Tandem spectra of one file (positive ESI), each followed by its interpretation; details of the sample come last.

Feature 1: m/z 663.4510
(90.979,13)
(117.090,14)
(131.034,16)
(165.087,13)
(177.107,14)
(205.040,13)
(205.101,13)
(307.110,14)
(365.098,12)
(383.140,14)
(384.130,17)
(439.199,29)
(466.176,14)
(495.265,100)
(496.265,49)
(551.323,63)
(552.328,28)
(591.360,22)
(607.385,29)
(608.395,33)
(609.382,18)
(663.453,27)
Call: [M+H]+ of C42H63O4P; a weak lead is Tris(2,4-di-tert-butylphenyl)phosphate, CC(C)(C)c1ccc(OP(=O)(Oc2ccc(C(C)(C)C)cc2C(C)(C)C)Oc2ccc(C(C)(C)C)cc2C(C)(C)C)c(C(C)(C)C)c1 or something close to it. Retention time: 695 s.

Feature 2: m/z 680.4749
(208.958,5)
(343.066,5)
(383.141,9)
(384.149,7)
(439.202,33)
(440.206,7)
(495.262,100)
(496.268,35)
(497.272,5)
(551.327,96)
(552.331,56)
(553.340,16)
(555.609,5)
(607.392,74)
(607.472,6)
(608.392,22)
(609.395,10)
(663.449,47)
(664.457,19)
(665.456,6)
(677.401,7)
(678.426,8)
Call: Tentative composition C42H67NO4P+. Retention time: 695 s.
Peaks:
383.141 C22H24O4P+
439.202 C26H32O4P+
495.262 C30H40O4P+
551.327 C34H48O4P+
553.340 C34H50O4P+
607.392 C38H56O4P+ loss of C4H11N
608.392 C37H55NO4P+ loss of C5H12
663.449 C42H64O4P+ loss of NH3
664.457 C41H63NO4P+ loss of CH4

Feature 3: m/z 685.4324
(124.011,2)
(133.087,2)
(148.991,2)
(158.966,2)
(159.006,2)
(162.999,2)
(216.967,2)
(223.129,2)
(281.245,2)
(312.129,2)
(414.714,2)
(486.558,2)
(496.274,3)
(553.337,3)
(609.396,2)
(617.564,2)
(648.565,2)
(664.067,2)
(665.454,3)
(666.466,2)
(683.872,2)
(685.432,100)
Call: Tentative composition C42H63NaO4P+. Another ion of the same compound would help confirm this. Retention time: 694 s.

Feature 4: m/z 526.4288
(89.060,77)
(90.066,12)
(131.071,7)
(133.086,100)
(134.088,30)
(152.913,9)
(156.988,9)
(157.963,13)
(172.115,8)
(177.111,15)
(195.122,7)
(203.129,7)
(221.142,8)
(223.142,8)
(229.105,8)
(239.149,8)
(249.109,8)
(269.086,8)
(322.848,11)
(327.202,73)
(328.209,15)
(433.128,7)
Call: Likely formula C27H56O8 ([M+NH4]+, ion C27H60NO8+). Retention time: 467 s.
Peaks:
131.071 C6H11O3+
195.122 C8H19O5+
203.129 C10H19O4+
239.149 C10H23O6+
327.202 C14H31O8+
Ranked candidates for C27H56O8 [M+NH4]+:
CCCCCCCCCCCCCOCCOCCOCCOCCOCCOCCOCCO: 18%
CCCCCCCCCCCC(C)OCCOCCOCCOCCOCCOCCOCCO (in silico): 6%
none of these: 76%

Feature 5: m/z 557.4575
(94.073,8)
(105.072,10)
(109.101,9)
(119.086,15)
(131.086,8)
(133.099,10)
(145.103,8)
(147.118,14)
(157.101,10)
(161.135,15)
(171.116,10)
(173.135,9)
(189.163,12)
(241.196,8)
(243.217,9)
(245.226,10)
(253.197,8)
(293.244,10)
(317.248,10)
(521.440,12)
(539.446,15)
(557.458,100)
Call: Tentative composition C36H61O4+. Retention time: 409 s.
Peaks:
109.101 C8H13+
119.086 C9H11+
131.086 C10H11+
147.118 C11H15+
157.101 C12H13+
171.116 C13H15+
189.163 C14H21+
241.196 C18H25+
245.226 C18H29+
253.197 C19H25+
317.248 C21H33O2+
521.440 C36H57O2+ loss of 2 H2O
539.446 C36H59O3+ loss of H2O
557.458 C36H61O4+ precursor
Ranked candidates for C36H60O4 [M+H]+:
CCC=CCC=CCC=CCC=CCC=CCCCC(=O)OC(CCCCC)CCCCCCCCCC(=O)O: 7%
CCC=CCC=CCC=CCC=CCC=CCCCC(=O)OC(CCCC)CCCCCCCCCCC(=O)O: 6%
CCC=CCC=CCC=CCC=CCC=CCCCC(=O)OC(CCCCCCCCC)CCCCCC(=O)O: 5%
none of these: 82%

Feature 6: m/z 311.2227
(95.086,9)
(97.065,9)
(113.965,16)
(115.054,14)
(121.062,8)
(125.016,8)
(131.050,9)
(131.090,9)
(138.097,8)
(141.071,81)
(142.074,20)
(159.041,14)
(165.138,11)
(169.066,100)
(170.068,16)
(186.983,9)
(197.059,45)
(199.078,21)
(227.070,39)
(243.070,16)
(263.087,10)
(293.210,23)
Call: Tentative composition C18H31O4+. A better scan would help confirm this. Retention time: 382 s.

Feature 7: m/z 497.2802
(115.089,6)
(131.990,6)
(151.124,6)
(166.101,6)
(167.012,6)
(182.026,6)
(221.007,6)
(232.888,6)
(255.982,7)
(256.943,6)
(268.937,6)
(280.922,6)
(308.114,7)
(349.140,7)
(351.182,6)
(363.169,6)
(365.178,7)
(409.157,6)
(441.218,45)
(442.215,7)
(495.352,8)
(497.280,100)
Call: The ion is C28H43NaO4P+. Another ion of the same compound would help confirm this. Retention time: 523 s.

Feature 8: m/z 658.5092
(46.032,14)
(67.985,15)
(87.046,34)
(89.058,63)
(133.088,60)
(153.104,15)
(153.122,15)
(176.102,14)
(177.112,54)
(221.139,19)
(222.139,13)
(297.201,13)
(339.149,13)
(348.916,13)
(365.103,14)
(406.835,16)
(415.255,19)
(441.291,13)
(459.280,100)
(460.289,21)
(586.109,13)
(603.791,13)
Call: Tentative composition C33H72NO11+. A better scan would help confirm this. Retention time: 461 s.

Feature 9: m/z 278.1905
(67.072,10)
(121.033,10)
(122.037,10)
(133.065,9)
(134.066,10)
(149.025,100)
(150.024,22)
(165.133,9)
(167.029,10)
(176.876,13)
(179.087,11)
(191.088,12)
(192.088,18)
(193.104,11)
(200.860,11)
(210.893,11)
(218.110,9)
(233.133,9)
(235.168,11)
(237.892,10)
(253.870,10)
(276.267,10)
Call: Tentative composition C20H24N+. Some main peaks are unassigned, so the spectrum may be mixed. Retention time: 511 s.

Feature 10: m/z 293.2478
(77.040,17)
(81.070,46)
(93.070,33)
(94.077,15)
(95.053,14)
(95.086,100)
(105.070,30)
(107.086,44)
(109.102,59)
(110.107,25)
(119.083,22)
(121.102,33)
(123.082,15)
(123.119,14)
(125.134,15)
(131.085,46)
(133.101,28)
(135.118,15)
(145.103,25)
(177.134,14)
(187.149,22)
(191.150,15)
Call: Tentative composition C19H33O2+. Retention time: 465 s.
Peaks:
77.040 C6H5+
81.070 C6H9+
93.070 C7H9+
95.086 C7H11+
105.070 C8H9+
107.086 C8H11+
109.102 C8H13+
121.102 C9H13+
123.082 C8H11O+
125.134 C9H17+
131.085 C10H11+
133.101 C10H13+
135.118 C10H15+
145.103 C11H13+

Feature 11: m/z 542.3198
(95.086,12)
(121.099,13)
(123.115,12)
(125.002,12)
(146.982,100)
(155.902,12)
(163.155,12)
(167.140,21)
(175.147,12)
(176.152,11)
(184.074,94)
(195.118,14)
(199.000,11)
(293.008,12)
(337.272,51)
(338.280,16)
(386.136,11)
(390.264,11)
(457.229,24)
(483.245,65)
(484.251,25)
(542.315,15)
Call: Tentative composition C26H50NNaO7P+. Likely class: Glycerophospholipids. A better scan would help confirm this. Retention time: 382 s.
Peaks:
95.086 C7H11+
146.982 C2H5NaO4P+
167.140 C9H20NaO+
195.118 C15H15+
386.136 C15H26NNaO7P+
483.245 C23H41NaO7P+ loss of C3H9N

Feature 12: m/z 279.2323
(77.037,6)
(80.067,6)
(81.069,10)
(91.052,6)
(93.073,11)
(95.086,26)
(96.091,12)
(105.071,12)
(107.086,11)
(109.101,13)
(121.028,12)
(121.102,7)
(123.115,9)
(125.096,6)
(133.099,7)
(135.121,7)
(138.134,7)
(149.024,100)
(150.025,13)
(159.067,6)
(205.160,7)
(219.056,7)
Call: The ion is C18H31O2+. Some main peaks are unassigned, so the spectrum may be mixed. Retention time: 477 s.

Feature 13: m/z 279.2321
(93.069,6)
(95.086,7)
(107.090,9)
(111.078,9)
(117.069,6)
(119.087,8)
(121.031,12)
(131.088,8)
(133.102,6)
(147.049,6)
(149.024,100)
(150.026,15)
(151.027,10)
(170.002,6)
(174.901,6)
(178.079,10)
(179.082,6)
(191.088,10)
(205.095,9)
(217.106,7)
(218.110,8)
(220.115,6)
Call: Tentative composition C18H31O2+. A better scan would help confirm this. Some main peaks are unassigned, so the spectrum may be mixed. Retention time: 444 s.

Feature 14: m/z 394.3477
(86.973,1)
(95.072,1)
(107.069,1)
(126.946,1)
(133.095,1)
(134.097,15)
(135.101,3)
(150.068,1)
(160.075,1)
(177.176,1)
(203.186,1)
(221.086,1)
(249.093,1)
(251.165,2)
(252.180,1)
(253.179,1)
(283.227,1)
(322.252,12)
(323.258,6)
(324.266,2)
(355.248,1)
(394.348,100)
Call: [M+H]+ of C28H43N, probably DODPA, CC(C)(C)CC(C)(C)c1ccc(Nc2ccc(C(C)(C)CC(C)(C)C)cc2)cc1. Retention time: 609 s.
Peaks:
134.097 C9H12N+
322.252 C23H32N+ (piece *C(C)(C)c1ccc(Nc2ccc(C(C)(C)CC(C)(C)C)cc2)cc1)
394.348 C28H44N+ precursor
Ranked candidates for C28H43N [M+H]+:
DODPA, CC(C)(C)CC(C)(C)c1ccc(Nc2ccc(C(C)(C)CC(C)(C)C)cc2)cc1: 70%
CCC(C)CC(C)(C)c1ccc(Nc2ccc(C(C)(C)CC(C)(C)C)cc2)cc1: 6%
none of these: 24%

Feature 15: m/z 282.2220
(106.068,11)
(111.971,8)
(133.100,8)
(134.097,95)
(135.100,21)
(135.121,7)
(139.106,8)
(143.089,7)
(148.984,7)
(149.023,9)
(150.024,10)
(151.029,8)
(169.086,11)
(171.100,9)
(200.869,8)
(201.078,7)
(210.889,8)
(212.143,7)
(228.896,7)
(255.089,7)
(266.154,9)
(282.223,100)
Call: Likely formula C20H27N ([M+H]+, ion C20H28N+). A better scan would help confirm this. Retention time: 516 s.
Peaks:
134.097 C9H12N+
212.143 C15H18N+ loss of C5H10
282.223 C20H28N+ precursor
Ranked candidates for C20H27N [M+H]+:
N-phenyl-4-(2,4,4-trimethylpentan-2-yl)aniline, CC(C)(C)CC(C)(C)c1ccc(Nc2ccccc2)cc1: 19%
DBDPA, CC(C)(C)c1ccc(Nc2ccc(C(C)(C)C)cc2)cc1: 11%
none of these: 70%

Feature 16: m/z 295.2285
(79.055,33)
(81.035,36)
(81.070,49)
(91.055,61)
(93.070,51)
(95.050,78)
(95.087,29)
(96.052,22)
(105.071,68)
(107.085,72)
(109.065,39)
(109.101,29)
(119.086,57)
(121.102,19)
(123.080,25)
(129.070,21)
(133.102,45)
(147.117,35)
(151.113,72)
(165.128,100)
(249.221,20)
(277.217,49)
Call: Tentatively the lipid FA 18:3;O (C18H30O3, [M+H]+). Retention time: 425 s.
Peaks:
79.055 C6H7+
81.035 C5H5O+
81.070 C6H9+
91.055 C7H7+
93.070 C7H9+
95.050 C6H7O+
95.087 C7H11+
105.071 C8H9+
107.085 C8H11+
109.065 C7H9O+
109.101 C8H13+
119.086 C9H11+
121.102 C9H13+
123.080 C8H11O+
129.070 C10H9+
133.102 C10H13+
147.117 C11H15+
151.113 C10H15O+
165.128 C11H17O+
249.221 C17H29O+ loss of CH2O2
277.217 C18H29O2+ loss of H2O

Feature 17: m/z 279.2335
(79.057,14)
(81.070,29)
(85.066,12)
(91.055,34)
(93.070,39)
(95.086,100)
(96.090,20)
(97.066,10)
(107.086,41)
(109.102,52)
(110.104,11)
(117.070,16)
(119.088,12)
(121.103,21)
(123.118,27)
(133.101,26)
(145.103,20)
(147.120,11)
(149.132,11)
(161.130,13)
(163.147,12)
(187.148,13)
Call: Likely the lipid FA 18:3 (C18H30O2, [M+H]+). Retention time: 410 s.
Peaks:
81.070 C6H9+
85.066 C5H9O+
91.055 C7H7+
93.070 C7H9+
95.086 C7H11+
97.066 C6H9O+
107.086 C8H11+
109.102 C8H13+
117.070 C9H9+
121.103 C9H13+
123.118 C9H15+
133.101 C10H13+
145.103 C11H13+
149.132 C11H17+
163.147 C12H19+

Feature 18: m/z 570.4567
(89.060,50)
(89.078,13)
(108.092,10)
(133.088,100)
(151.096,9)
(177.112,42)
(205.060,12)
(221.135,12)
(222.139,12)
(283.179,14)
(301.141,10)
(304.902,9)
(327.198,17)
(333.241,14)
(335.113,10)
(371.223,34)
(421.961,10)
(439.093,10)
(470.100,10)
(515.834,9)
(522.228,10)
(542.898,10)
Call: Tentative composition C29H64NO9+. A better scan would help confirm this. Retention time: 467 s.
Peaks:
89.060 C4H9O2+
151.096 C6H15O4+
177.112 C8H17O4+
221.135 C17H17+

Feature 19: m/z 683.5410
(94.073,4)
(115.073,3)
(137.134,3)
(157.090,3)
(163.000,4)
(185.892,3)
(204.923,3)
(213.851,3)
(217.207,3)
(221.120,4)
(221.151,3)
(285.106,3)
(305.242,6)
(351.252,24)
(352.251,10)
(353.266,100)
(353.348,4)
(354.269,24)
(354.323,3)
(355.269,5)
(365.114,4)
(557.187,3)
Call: The ion is C38H76NaO8+. A better scan would help confirm this. Retention time: 494 s.

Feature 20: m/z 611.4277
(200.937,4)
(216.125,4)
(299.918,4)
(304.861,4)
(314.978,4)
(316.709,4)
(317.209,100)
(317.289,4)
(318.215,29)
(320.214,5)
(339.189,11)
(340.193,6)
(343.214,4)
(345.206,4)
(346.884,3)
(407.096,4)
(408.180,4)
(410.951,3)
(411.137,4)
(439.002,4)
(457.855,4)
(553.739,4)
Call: Tentative composition C36H60NaO6+. Another ion of the same compound would help confirm this. Retention time: 421 s.
Peaks:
343.214 C18H31O6+

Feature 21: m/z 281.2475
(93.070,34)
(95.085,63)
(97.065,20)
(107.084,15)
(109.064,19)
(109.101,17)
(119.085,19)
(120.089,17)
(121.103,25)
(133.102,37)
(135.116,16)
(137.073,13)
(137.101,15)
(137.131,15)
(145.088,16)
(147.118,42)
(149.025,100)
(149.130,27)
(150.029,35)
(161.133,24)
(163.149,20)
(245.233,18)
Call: The ion is C18H33O2+. Some main peaks are unassigned, so the spectrum may be mixed. Retention time: 502 s.

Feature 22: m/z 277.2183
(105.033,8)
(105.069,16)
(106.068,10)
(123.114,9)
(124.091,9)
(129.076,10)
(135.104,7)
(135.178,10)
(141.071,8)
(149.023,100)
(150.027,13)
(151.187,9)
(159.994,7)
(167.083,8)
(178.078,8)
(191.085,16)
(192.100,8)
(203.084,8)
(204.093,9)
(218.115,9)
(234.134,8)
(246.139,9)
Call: Tentative composition C18H29O2+. A better scan would help confirm this. Some main peaks are unassigned, so the spectrum may be mixed. Retention time: 483 s.

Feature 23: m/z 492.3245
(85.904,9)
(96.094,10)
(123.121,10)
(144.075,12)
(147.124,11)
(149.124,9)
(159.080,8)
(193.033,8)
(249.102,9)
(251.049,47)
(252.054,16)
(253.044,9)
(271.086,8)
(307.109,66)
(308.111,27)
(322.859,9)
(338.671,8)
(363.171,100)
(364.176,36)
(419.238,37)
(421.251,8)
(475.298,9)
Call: Tentative composition C30H42N3O3+. Retention time: 521 s.
Peaks:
159.080 C11H11O+
249.102 C16H13N2O+
307.109 C18H15N2O3+
363.171 C22H23N2O3+
419.238 C26H31N2O3+ loss of C4H11N
421.251 C26H33N2O3+ loss of C4H9N
475.298 C30H39N2O3+ loss of NH3

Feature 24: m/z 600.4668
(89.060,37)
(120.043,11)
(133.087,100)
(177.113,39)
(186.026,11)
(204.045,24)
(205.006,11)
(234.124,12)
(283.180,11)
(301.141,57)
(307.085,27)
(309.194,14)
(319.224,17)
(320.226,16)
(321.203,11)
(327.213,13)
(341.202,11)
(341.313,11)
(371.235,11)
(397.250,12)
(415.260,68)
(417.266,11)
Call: [M+NH4]+ of C30H62O10; a weak lead is Polidocanol, CCCCCCCCCCCCOCCOCCOCCOCCOCCOCCOCCOCCOCCO or something close to it. Retention time: 441 s.

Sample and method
Organism: Homo sapiens
MS platform: maXis
Method: RPLC positive mode, maXis impact HD
Material: breast milk
Data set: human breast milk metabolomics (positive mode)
